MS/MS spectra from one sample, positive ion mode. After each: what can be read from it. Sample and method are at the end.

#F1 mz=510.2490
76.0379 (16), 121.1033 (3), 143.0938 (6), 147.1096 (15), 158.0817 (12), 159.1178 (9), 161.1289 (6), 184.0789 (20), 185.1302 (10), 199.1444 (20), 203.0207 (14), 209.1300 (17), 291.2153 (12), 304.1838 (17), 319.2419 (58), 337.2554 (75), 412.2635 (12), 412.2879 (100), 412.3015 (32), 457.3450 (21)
The ion is C26H40NO7S+. tR 219 s.

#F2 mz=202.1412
41.0363 (2), 43.0301 (8), 55.0527 (3), 69.0675 (21, C5H9+ (loss of C5H11NO3)), 70.0646 (29, C4H8N+ (loss of C6H12O3)), 81.0451 (14), 84.0803 (49, C5H10N+ (loss of C5H10O3)), 96.0787 (8, C6H10N+ (loss of C4H10O3)), 100.0745 (71, C5H10NO+ (loss of C5H10O2)), 112.0729 (12), 128.0678 (100), 138.1262 (27, C9H16N+ (loss of CH2O2 + H2O)), 142.0861 (50, C7H12NO2+ (loss of C3H8O)), 156.0346 (5), 156.1338 (19), 158.0584 (19), 184.0980 (16), 184.1461 (10)
Likely formula C10H19NO3 ([M+H]+, ion C10H20NO3+). Class: Carboxylic acids and derivatives. Estimated probability 0.81. tR 220 s.
Candidates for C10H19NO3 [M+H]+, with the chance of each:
  0.14 1-(2-hydroxy-3-methylbutyl)pyrrolidine-2-carboxylic acid, CC(C)C(O)CN1CCCC1C(=O)O
  0.05 1-(3-hydroxy-3-methylbutyl)pyrrolidine-2-carboxylic acid, CC(C)(O)CCN1CCCC1C(=O)O
  0.81 none of these

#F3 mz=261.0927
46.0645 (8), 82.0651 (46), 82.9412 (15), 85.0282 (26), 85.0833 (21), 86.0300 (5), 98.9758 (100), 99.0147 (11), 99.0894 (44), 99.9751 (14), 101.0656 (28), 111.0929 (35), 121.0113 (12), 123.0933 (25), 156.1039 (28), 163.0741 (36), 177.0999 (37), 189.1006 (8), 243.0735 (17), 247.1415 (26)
By mass alone: 99.0894 C5H11N2+, 82.0651 C5H8N+, 46.0645 C2H8N+. tR 220 s.

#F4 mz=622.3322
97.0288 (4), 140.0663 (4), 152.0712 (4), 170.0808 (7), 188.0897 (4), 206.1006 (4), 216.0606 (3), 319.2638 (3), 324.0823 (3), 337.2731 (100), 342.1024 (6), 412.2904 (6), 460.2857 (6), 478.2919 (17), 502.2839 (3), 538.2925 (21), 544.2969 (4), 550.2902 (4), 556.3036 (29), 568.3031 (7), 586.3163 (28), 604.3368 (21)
Tentative formulas, best first: C36H48NO8+ (score 0.11, explains 90%). Precursor loses 2 H2O to 586.3163. tR 221 s.

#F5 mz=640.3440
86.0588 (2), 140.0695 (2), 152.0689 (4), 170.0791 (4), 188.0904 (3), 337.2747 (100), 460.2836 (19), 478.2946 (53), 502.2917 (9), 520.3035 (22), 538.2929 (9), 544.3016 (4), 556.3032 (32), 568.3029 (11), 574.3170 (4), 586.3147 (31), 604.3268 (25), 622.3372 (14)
Tentative formulas, best first: C36H50NO9+ (score 0.52, explains 100%); C29H54NO14+ (score 0.31, explains 100%). If C36H50NO9+: main product ions: 622.3372 C36H48NO8+, 604.3268 C36H46NO7+, 586.3147 C36H44NO6+, 568.3029 C36H42NO5+, 556.3032 C35H42NO5+, 520.3035 C32H42NO5+, 502.2917 C32H40NO4+, 170.0791 C8H12NO3+. Precursor loses 2 H2O to 604.3268, 3 H2O to 586.3147, C6H10O5 to 478.2946, C6H12O6 to 460.2836. tR 221 s.

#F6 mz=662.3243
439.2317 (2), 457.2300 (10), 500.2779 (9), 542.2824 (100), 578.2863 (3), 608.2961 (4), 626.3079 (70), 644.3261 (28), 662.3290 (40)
Tentative formulas, best first: C29H53NNaO14+ (score 0.10, explains 97%). Precursor loses 2 H2O to 626.3079. tR 221 s.

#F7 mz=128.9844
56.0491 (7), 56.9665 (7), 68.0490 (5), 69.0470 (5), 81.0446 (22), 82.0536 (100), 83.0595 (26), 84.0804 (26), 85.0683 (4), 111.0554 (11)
Unknown. tR 224 s.

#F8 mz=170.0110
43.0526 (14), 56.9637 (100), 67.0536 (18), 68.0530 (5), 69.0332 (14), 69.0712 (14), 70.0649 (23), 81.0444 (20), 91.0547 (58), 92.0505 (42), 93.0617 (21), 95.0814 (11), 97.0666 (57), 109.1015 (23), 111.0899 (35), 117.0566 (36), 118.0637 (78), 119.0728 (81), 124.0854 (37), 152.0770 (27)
Unknown. tR 224 s.

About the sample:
Preparation in this study: UPLC-QTOF-MS of vinegar, positive mode.
Study design: Metabolites in vinegar were profiled by UPLC-QTOF-MS.
Method: positive mode UPLC-QTOF
Run type: pooled QC
Project: Analysis of metabolites in vinegar using UPLC-Qtof-MS
